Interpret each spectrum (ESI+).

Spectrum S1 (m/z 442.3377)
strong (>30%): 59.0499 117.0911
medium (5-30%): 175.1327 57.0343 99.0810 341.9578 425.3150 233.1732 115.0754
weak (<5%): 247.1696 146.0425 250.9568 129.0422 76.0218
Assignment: Likely PPG (7), CC(O)COC(C)COC(C)COC(C)COC(C)COC(C)COC(C)CO (C21H44O8, [M+NH4]+). Class: Organooxygen compounds. Estimated probability 0.85. Retention 375 s.
Ranked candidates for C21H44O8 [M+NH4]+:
85% PPG (7), CC(O)COC(C)COC(C)COC(C)COC(C)COC(C)COC(C)CO
3% CC(O)COCC(C)OCC(C)OCC(C)OCC(C)OCC(C)OCC(C)O
12% other
Peak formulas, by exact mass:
175.1327: C9H19O3+
117.0911: C6H13O2+
115.0754: C6H11O2+
99.0810: C6H11O+
59.0499: C3H7O+
57.0343: C3H5O+

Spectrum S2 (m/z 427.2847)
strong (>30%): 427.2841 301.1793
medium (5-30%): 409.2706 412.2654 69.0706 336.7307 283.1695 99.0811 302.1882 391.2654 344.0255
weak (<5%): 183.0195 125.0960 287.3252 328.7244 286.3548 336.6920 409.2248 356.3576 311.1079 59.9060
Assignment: Composition C27H39O4+; not identified further. This scan alone may not settle the call. Retention 363 s.

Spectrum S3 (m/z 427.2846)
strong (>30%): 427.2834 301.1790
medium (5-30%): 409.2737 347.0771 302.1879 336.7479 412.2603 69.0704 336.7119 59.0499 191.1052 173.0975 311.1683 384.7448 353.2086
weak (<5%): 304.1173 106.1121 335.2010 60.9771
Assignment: Best ion formula, uncertain: C27H39O4+. Estimated probability 0.65. Retention 373 s.
Ranked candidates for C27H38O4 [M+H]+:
13% CC1CCC2(OC1)OC1CC3C4CCC5CC(=O)C=CC5(C)C4C(=O)CC3(C)C1C2C
3% CC1CCC2(OC1)OC1CC3C4CCC5=CC(=O)C6OC6C5(C)C4CCC3(C)C1C2C
84% other
Peak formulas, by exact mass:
427.2834: C27H39O4+ (precursor)
412.2603: C26H36O4+•
409.2737: C27H37O3+ (loss of H2O)
302.1879: C19H26O3+•
301.1790: C19H25O3+
69.0704: C5H9+
59.0499: C3H7O+

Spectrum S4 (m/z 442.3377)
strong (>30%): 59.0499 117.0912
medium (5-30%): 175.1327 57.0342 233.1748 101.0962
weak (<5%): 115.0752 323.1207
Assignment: Likely PPG (7), CC(O)COC(C)COC(C)COC(C)COC(C)COC(C)COC(C)CO (C21H44O8, [M+NH4]+). Class: Organooxygen compounds. Estimated probability 0.86. Retention 374 s.
Ranked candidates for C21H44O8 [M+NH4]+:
86% PPG (7), CC(O)COC(C)COC(C)COC(C)COC(C)COC(C)COC(C)CO
3% CC(O)COCC(C)OCC(C)OCC(C)OCC(C)OCC(C)OCC(C)O
11% other
Peak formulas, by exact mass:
233.1748: C12H25O4+
175.1327: C9H19O3+
117.0912: C6H13O2+
115.0752: C6H11O2+
101.0962: C6H13O+
59.0499: C3H7O+
57.0342: C3H5O+

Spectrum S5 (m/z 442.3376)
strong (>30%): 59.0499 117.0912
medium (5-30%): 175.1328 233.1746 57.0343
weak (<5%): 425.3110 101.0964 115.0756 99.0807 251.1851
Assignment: Likely PPG (7), CC(O)COC(C)COC(C)COC(C)COC(C)COC(C)COC(C)CO (C21H44O8, [M+NH4]+). Class: Organooxygen compounds. Estimated probability 0.86. Retention 370 s.
Ranked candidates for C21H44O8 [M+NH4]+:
86% PPG (7), CC(O)COC(C)COC(C)COC(C)COC(C)COC(C)COC(C)CO
3% CC(O)COCC(C)OCC(C)OCC(C)OCC(C)OCC(C)OCC(C)O
11% other
Peak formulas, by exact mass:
425.3110: C21H45O8+ (loss of NH3)
233.1746: C12H25O4+
175.1328: C9H19O3+
117.0912: C6H13O2+
59.0499: C3H7O+
57.0343: C3H5O+

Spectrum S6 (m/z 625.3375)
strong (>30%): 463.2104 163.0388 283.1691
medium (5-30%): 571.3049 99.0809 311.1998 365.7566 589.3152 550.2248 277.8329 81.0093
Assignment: C36H49O9+; most likely C36H48O9 as [M+H]+. No structure assigned. Class: Steroids and steroid derivatives. Estimated probability 0.71. Retention 345 s.
Peak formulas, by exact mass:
589.3152: C36H45O7+ (loss of 2 H2O)
571.3049: C36H43O6+ (loss of 3 H2O)
463.2104: C28H31O6+
311.1998: C21H27O2+
283.1691: C19H23O2+
163.0388: C9H7O3+
99.0809: C6H11O+

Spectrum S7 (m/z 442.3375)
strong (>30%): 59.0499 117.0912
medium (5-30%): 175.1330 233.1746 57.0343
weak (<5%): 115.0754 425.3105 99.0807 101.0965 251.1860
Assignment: Likely PPG (7), CC(O)COC(C)COC(C)COC(C)COC(C)COC(C)COC(C)CO (C21H44O8, [M+NH4]+). Class: Organooxygen compounds. Estimated probability 0.86. Retention 373 s.
Ranked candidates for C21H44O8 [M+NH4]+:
86% PPG (7), CC(O)COC(C)COC(C)COC(C)COC(C)COC(C)COC(C)CO
3% CC(O)COCC(C)OCC(C)OCC(C)OCC(C)OCC(C)OCC(C)O
11% other
Peak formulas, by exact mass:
425.3105: C21H45O8+ (loss of NH3)
233.1746: C12H25O4+
175.1330: C9H19O3+
117.0912: C6H13O2+
115.0754: C6H11O2+
99.0807: C6H11O+
59.0499: C3H7O+
57.0343: C3H5O+

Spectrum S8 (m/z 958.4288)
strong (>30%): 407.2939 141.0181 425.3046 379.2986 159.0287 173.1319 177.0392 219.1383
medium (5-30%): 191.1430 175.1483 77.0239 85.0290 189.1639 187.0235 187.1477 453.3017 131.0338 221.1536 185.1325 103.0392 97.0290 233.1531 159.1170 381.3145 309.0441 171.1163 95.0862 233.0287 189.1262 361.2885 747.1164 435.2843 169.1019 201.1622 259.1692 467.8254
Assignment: Fragments with one fitting formula: 173.1319 C13H17+, 171.1163 C13H15+, 169.1019 C13H13+, 159.1170 C12H15+, 103.0392 C4H7O3+, 97.0290 C5H5O2+, 95.0862 C7H11+, 85.0290 C4H5O2+, 77.0239 C2H5O3+. Retention 345 s.

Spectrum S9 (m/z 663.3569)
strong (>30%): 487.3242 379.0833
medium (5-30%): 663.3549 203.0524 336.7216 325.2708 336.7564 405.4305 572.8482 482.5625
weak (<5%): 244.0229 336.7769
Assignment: Precursor loses C6H8O6 to 487.3242. Ranked ion formulas (unconfirmed): C30H56NaO14+ (63% of fragment height). Retention 351 s.

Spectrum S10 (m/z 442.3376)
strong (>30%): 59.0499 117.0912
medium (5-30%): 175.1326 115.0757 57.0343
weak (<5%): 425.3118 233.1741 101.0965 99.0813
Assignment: Likely PPG (7), CC(O)COC(C)COC(C)COC(C)COC(C)COC(C)COC(C)CO (C21H44O8, [M+NH4]+). Class: Organooxygen compounds. Estimated probability 0.86. Retention 374 s.
Ranked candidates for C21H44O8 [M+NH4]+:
86% PPG (7), CC(O)COC(C)COC(C)COC(C)COC(C)COC(C)COC(C)CO
3% CC(O)COCC(C)OCC(C)OCC(C)OCC(C)OCC(C)OCC(C)O
11% other
Peak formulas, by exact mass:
425.3118: C21H45O8+ (loss of NH3)
233.1741: C12H25O4+
175.1326: C9H19O3+
117.0912: C6H13O2+
115.0757: C6H11O2+
59.0499: C3H7O+
57.0343: C3H5O+

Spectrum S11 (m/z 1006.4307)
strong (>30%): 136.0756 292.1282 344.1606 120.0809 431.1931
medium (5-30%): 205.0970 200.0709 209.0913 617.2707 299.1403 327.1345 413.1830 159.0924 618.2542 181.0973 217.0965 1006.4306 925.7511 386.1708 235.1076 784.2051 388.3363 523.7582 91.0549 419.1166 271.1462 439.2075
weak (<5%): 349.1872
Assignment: Fragments with one fitting formula: 159.0924 C10H11N2+, 120.0809 C8H10N+, 91.0549 C7H7+. Possible markers: 120.0809 (phenylalanine immonium). Retention 365 s.

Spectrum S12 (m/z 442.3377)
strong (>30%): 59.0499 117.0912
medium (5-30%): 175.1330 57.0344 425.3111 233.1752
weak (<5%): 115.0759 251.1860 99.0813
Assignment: Likely PPG (7), CC(O)COC(C)COC(C)COC(C)COC(C)COC(C)COC(C)CO (C21H44O8, [M+NH4]+). Class: Organooxygen compounds. Estimated probability 0.86. Retention 369 s.
Ranked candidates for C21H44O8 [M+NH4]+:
86% PPG (7), CC(O)COC(C)COC(C)COC(C)COC(C)COC(C)COC(C)CO
3% CC(O)COCC(C)OCC(C)OCC(C)OCC(C)OCC(C)OCC(C)O
11% other
Peak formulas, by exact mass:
425.3111: C21H45O8+ (loss of NH3)
233.1752: C12H25O4+
175.1330: C9H19O3+
117.0912: C6H13O2+
115.0759: C6H11O2+
59.0499: C3H7O+
57.0344: C3H5O+

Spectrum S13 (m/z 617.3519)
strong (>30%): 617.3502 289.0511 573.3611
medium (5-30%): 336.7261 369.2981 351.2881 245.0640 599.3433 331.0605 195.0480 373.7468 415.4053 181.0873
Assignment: C29H54NaO12+; most likely C29H54O12 as [M+Na]+. No structure assigned. Retention 340 s.

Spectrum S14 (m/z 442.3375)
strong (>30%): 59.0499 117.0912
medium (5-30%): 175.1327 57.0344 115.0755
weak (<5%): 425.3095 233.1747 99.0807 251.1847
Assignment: Likely PPG (7), CC(O)COC(C)COC(C)COC(C)COC(C)COC(C)COC(C)CO (C21H44O8, [M+NH4]+). Class: Organooxygen compounds. Estimated probability 0.86. Retention 372 s.
Ranked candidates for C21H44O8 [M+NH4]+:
86% PPG (7), CC(O)COC(C)COC(C)COC(C)COC(C)COC(C)COC(C)CO
3% CC(O)COCC(C)OCC(C)OCC(C)OCC(C)OCC(C)OCC(C)O
11% other
Peak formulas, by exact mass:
425.3095: C21H45O8+ (loss of NH3)
233.1747: C12H25O4+
175.1327: C9H19O3+
117.0912: C6H13O2+
115.0755: C6H11O2+
99.0807: C6H11O+
59.0499: C3H7O+
57.0344: C3H5O+

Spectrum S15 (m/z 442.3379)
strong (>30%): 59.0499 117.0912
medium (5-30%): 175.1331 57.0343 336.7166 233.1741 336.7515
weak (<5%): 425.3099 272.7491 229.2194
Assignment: Likely PPG (7), CC(O)COC(C)COC(C)COC(C)COC(C)COC(C)COC(C)CO (C21H44O8, [M+NH4]+). Estimated probability 0.85. Retention 367 s.
Ranked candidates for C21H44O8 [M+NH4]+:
85% PPG (7), CC(O)COC(C)COC(C)COC(C)COC(C)COC(C)COC(C)CO
3% CC(O)COCC(C)OCC(C)OCC(C)OCC(C)OCC(C)OCC(C)O
12% other
Peak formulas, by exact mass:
425.3099: C21H45O8+ (loss of NH3)
233.1741: C12H25O4+
175.1331: C9H19O3+
117.0912: C6H13O2+
59.0499: C3H7O+
57.0343: C3H5O+

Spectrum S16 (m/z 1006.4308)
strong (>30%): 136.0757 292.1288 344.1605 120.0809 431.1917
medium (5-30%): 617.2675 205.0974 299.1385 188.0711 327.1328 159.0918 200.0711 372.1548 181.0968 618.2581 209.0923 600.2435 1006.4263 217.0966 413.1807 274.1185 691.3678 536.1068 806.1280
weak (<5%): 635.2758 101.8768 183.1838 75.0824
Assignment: Fragments with one fitting formula: 159.0918 C10H11N2+, 120.0809 C8H10N+. Possible markers: 120.0809 (phenylalanine immonium). Retention 363 s.

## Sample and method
Sample origin: Atriplex canescens
Acquired on: Orbitrap Fusion
Setting: botanical garden, adult live plants
Material: leaf
Dataset: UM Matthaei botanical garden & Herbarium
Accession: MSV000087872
